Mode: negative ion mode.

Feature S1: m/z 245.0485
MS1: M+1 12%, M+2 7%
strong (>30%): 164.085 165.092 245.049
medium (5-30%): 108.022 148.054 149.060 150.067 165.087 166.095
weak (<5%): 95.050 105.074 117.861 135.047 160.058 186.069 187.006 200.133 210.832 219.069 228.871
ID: Ion formula probably C10H13O5S-. A better scan would help confirm this. It comes off at 311 s. Collision energy 15.
Assigned peaks: 245.049 = C10H13O5S- (precursor) | 187.006 = C7H7O4S- (C3H6O lost) | 165.092 = C10H13O2- (SO3 lost) | 149.060 = C9H9O2- (CH4O3S lost)

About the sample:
Instrument: Waters SYNAPT G2-S
